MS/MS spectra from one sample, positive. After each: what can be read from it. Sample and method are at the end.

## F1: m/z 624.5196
81.070	46	C6H9+
93.070	21	C7H9+
95.085	38	C7H11+
109.101	33	C8H13+
111.080	22	C7H11O+
121.101	20	C9H13+
149.132	24	C11H17+
151.112	21	C10H15O+
173.117	26	C9H17O3+
195.138	28	C12H19O2+
263.236	31	C18H31O+
277.216	100	C18H29O2+
278.219	21
309.241	28	C19H33O3+
Call: C37H70NO6+; most likely C37H66O6 as [M+NH4]+. No structure assigned. Estimated probability 0.81. RT 6.2 min.

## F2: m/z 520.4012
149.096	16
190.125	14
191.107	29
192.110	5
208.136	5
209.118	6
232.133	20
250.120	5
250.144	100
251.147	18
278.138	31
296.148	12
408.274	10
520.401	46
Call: Tentative formulas, best first: C28H58NO5S+, score 0.12. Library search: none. RT 6.3 min.

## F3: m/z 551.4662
81.070	100	C6H9+
83.086	45	C6H11+
85.101	40	C6H13+
89.060	42
95.085	76	C7H11+
97.101	31	C7H13+
109.101	75	C8H13+
123.117	33	C9H15+
149.132	29	C11H17+
173.117	51	C9H17O3+
177.127	97	C12H17O+
195.138	30	C12H19O2+
239.237	44	C16H31O+
277.216	78	C18H29O2+
Call: Ion formula probably C34H63O5+. Estimated probability 0.68. RT 6.3 min.

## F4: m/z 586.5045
81.070	40	C6H9+
83.086	16	C6H11+
93.070	23	C7H9+
95.085	30	C7H11+
109.101	54	C8H13+
111.080	17	C7H11O+
135.117	16	C10H15+
149.135	29
155.107	32	C9H15O2+
173.117	100	C9H17O3+
177.130	16
195.138	53	C12H19O2+
277.216	63	C18H29O2+
295.226	31	C18H31O3+
Call: Ion formula probably C34H68NO6+. The call may need more than this one scan. Estimated probability 0.52. RT 6.3 min.

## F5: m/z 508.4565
83.086	3
85.101	20	C6H13+
89.060	100
90.064	3
97.102	10	C7H13+
107.071	4
133.086	61
158.909	2
177.115	10
239.149	20	C10H23O6+
282.282	3
447.356	7
491.430	21	C28H59O6+ (loss of NH3)
492.445	3
Call: Tentatively 2-[2-[2-[2-(2-octadecoxyethoxy)ethoxy]ethoxy]ethoxy]ethanol, CCCCCCCCCCCCCCCCCCOCCOCCOCCOCCOCCO or a related isomer (C28H58O6, [M+NH4]+). Estimated probability 0.59. RT 6.3 min.
Candidates for C28H58O6 [M+NH4]+, with the chance of each: 2-[2-[2-[2-(2-octadecoxyethoxy)ethoxy]ethoxy]ethoxy]ethanol, CCCCCCCCCCCCCCCCCCOCCOCCOCCOCCOCCO (0.59); none of these (0.41)

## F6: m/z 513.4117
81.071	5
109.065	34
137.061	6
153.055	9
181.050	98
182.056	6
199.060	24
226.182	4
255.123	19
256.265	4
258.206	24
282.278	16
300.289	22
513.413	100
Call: The ion is C28H58NaO6+. This ion alone may not settle the call. RT 6.3 min.

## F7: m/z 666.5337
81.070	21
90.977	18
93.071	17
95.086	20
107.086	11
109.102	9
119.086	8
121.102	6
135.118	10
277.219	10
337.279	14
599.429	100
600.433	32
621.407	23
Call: By mass alone: 121.102 C9H13+, 119.086 C9H11+, 109.102 C8H13+, 107.086 C8H11+, 95.086 C7H11+, 93.071 C7H9+, 81.070 C6H9+. No confident formula. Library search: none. RT 6.3 min.

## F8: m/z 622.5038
81.070	48	C6H9+
93.070	29	C7H9+
95.086	57	C7H11+
99.080	45	C6H11O+
109.101	36	C8H13+
133.101	27	C10H13+
151.112	74	C10H15O+
155.107	28	C9H15O2+
177.127	26	C12H17O+
195.138	47	C12H19O2+
275.200	42	C18H27O2+
277.216	100	C18H29O2+
293.211	46	C18H29O3+
307.226	81	C19H31O3+
Call: C37H68NO6+; most likely C37H64O6 as [M+NH4]+. No structure assigned. Estimated probability 0.79. RT 6.3 min.
Candidates for C37H64O6 [M+NH4]+, with the chance of each: CCCCCC1OC1CC=CCCCCCCCC(=O)OCOC(=O)CCCCCCCC=CCC1OC1CCCCC (0.09); CCCCCC=CCC=CCCCCCCCC(=O)OC(C=CC(O)CCCCC)C(=O)CCCCCCCC(=O)OC (in silico) (0.05); none of these (0.86)

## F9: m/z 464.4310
83.086	15	C6H11+
85.102	20	C6H13+
89.060	100
97.102	6	C7H13+
107.071	5	C4H11O3+
109.102	7	C8H13+
133.086	46
177.114	5
195.123	32	C8H19O5+
239.152	12
425.352	6
447.353	7
447.411	20
448.412	12
Call: Tentatively 2-[2-[2-(2-octadecoxyethoxy)ethoxy]ethoxy]ethanol, CCCCCCCCCCCCCCCCCCOCCOCCOCCOCCO or a related isomer (C26H54O5, [M+NH4]+). Likely class: Organooxygen compounds. Estimated probability 0.50. RT 6.3 min.
Candidates for C26H54O5 [M+NH4]+, with the chance of each: 2-[2-[2-(2-octadecoxyethoxy)ethoxy]ethoxy]ethanol, CCCCCCCCCCCCCCCCCCOCCOCCOCCOCCO (0.35); none of these (0.65)

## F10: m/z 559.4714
79.054	14	C6H7+
81.070	100	C6H9+
93.070	19	C7H9+
94.065	13
95.086	96	C7H11+
107.086	15	C8H11+
109.101	41	C8H13+
121.101	17	C9H13+
123.117	25	C9H15+
135.118	13
137.133	15	C10H17+
177.055	23	C10H9O3+
262.253	23
279.231	28	C18H31O2+
Call: Ion formula probably C36H63O4+. Estimated probability 0.82. RT 6.3 min.

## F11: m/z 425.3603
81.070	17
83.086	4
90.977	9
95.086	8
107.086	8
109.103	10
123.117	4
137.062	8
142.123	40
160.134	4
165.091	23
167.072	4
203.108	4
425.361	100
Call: The ion is C24H50NaO4+. This ion alone may not settle the call. RT 6.3 min.

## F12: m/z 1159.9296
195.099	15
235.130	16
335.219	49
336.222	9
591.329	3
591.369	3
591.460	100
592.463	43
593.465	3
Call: Ion formula probably C68H128NaO12+. Much of the strong signal is not assigned to this ion. RT 6.3 min.

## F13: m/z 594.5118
81.070	53	C6H9+
93.070	13	C7H9+
95.086	45	C7H11+
109.101	24	C8H13+
121.101	14	C9H13+
123.117	15	C9H15+
137.132	11	C10H17+
195.138	11	C12H19O2+
261.221	13	C18H29O+
279.231	100	C18H31O2+
280.235	25
336.222	13
337.225	11	C19H31NO4+•
559.470	11	C36H63O4+ (loss of H2O + NH3)
Call: Ion formula probably C36H68NO5+. Estimated probability 0.51. RT 6.3 min.

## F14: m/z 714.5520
81.070	4	C6H9+
93.070	4
94.065	5	C6H8N+
95.085	5	C7H11+
121.101	5	C9H13+
245.226	4	C18H29+
250.253	8	C17H32N+
262.253	100	C18H32N+
263.256	21
272.258	4	C16H34NO2+
280.263	7	C18H34NO+
516.477	14	C34H62NO2+
517.480	7
534.487	8	C34H64NO3+
Call: A weak lead: HexCer 34:2;O3, C40H75NO9, [M+H]+. Estimated probability 0.52. RT 6.3 min.

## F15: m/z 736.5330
134.982	2
185.044	1	C8H9O5+
320.262	1
482.308	3
483.312	1
556.472	1	C34H63NNaO3+
574.485	1
625.529	1
736.533	100	C40H75NNaO9+ precursor
Call: Ion formula probably C40H75NNaO9+. Estimated probability 0.68. RT 6.3 min.

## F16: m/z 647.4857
81.071	2	C6H9+
95.086	2	C7H11+
109.102	1	C8H13+
145.030	2
177.055	11	C10H9O3+
178.059	4
277.220	2
313.277	1
335.219	22	C18H32NaO4+
336.222	4
391.246	9	C21H36NaO5+
392.255	2
580.480	3
647.485	100	C37H68NaO7+ precursor
Call: C37H68NaO7+; most likely C37H68O7 as [M+Na]+. No structure assigned. Estimated probability 0.75. RT 6.3 min.

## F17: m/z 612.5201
81.070	16	C6H9+
93.071	9	C7H9+
95.086	15	C7H11+
109.101	42	C8H13+
149.133	17	C11H17+
155.107	36	C9H15O2+
173.117	100	C9H17O3+
174.123	11
177.130	9
195.138	38	C12H19O2+
213.148	16	C12H21O3+
277.216	26	C18H29O2+
295.226	17	C18H31O3+
357.206	8
Call: Ion formula probably C36H70NO6+. Estimated probability 0.65. RT 6.3 min.

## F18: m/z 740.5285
81.070	41	C6H9+
93.071	14	C7H9+
95.085	37	C7H11+
109.102	24	C8H13+
123.118	15
262.253	55	C18H32N+
263.261	14
306.283	18
461.213	15
542.504	14	C37H66O2+•
551.502	27	C35H67O4+
599.503	100	C39H67O4+
600.507	49
601.519	16	C39H69O4+
Call: Ion formula probably C41H74NO10+. This scan alone may not settle the call. Estimated probability 0.79. RT 6.4 min.

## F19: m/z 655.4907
81.070	5	C6H9+
95.086	4	C7H11+
109.101	2	C8H13+
179.143	3	C12H19O+
267.086	2
301.213	3	C18H30NaO2+
303.231	11
305.247	2
319.224	9	C18H32NaO3+
320.228	2
337.273	6
375.251	7
376.255	2
655.490	100	C39H68NaO6+ precursor
Call: C39H68NaO6+; most likely C39H68O6 as [M+Na]+. No structure assigned. This scan alone may not settle the call. Estimated probability 0.77. RT 6.4 min.

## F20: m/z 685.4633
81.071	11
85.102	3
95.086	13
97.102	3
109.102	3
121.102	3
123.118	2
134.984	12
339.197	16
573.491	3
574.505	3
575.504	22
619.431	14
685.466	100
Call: By mass alone: 123.118 C9H15+, 121.102 C9H13+, 109.102 C8H13+, 97.102 C7H13+, 95.086 C7H11+, 85.102 C6H13+, 81.071 C6H9+. No confident formula. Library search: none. RT 6.4 min.

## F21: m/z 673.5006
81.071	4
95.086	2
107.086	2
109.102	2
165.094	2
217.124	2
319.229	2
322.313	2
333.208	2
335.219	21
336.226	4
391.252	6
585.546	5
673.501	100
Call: By mass alone: 109.102 C8H13+, 107.086 C8H11+, 95.086 C7H11+, 81.071 C6H9+. No confident formula. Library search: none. RT 6.4 min.

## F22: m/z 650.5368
81.071	100	C6H9+
93.071	54	C7H9+
95.085	92	C7H11+
107.085	52	C8H11+
109.101	57	C8H13+
121.101	51	C9H13+
135.119	43
149.133	49	C11H17+
173.119	33	C12H15N+•
261.221	40	C18H29O+
277.215	69	C18H29O2+
335.257	57	C21H35O3+
337.273	93	C21H37O3+
615.503	43	C39H67O5+ (loss of H2O + NH3)
Call: The ion is C39H72NO6+. This scan alone may not settle the call. Estimated probability 0.94. RT 6.4 min.

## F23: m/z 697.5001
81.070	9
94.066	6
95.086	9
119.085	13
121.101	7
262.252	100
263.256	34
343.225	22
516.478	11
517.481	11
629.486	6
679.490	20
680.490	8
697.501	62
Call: Losses from the precursor: H2O to 679.490. By mass alone: 121.101 C9H13+, 119.085 C9H11+, 95.086 C7H11+, 94.066 C6H8N+, 81.070 C6H9+. No confident formula. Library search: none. RT 6.4 min.

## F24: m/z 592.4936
81.070	24	C6H9+
93.070	14	C7H9+
95.086	17	C7H11+
107.086	9	C8H11+
109.101	10	C8H13+
121.101	11	C9H13+
135.117	8	C10H15+
139.112	20	C9H15O+
277.216	57	C18H29O2+
278.219	14
295.226	100	C18H31O3+
296.230	23
309.326	10
310.315	22
Call: C36H66NO5+; most likely C36H62O5 as [M+NH4]+. No structure assigned. Estimated probability 0.83. RT 6.4 min.

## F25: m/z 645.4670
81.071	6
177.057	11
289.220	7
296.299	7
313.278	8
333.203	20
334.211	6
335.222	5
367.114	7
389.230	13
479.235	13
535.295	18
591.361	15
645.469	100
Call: Ion formula probably C37H66NaO7+. This scan alone may not settle the call. RT 6.4 min.

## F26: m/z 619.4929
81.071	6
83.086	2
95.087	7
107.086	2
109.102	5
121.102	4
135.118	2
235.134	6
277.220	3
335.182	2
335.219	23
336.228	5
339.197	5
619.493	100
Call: By mass alone: 135.118 C10H15+, 121.102 C9H13+, 107.086 C8H11+, 95.087 C7H11+, 83.086 C6H11+, 81.071 C6H9+. No confident formula. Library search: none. RT 6.4 min.

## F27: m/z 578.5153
79.054	16	C6H7+
81.070	41	C6H9+
83.086	18	C6H11+
93.070	17	C7H9+
95.086	45	C7H11+
109.101	26	C8H13+
121.101	18	C9H13+
133.101	15	C10H13+
262.253	63	C18H32N+
280.263	44	C18H34NO+
298.273	41	C18H36NO2+
542.494	16	C36H64NO2+ (loss of 2 H2O)
560.504	100	C36H66NO3+ (loss of H2O)
561.508	45
Call: C36H68NO4+; most likely C36H67NO4 as [M+H]+. No structure assigned. Estimated probability 0.96. RT 6.4 min.

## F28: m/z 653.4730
81.071	3	C6H9+
95.086	1
107.087	1
109.102	3	C8H13+
149.061	1
239.057	2
317.174	1
317.208	40	C18H30NaO3+
318.212	9
337.279	4
373.235	8
374.243	3
436.410	1
653.475	100	C39H66NaO6+ precursor
Call: C39H66NaO6+; most likely C39H66O6 as [M+Na]+. No structure assigned. Estimated probability 0.75. RT 6.5 min.

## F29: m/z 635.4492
81.070	1	C6H9+
91.928	1
95.087	2	C7H11+
109.102	1	C8H13+
123.118	1	C9H15+
275.027	1
293.250	1
343.878	1
357.201	1
411.202	1
422.913	1
523.324	12	C27H48NaO8+
524.328	5
635.449	100	C35H64NaO8+ precursor
Call: C35H64NaO8+; most likely C35H64O8 as [M+Na]+. No structure assigned. Estimated probability 0.75. RT 6.5 min.

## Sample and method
Sample origin: Zea mays with Bacillus subtilis
MS platform: Q-Exactive
Preparation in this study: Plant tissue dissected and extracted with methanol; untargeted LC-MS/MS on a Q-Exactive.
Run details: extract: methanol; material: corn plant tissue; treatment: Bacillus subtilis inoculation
Title: Corn-Bacillus Interaction V
MassIVE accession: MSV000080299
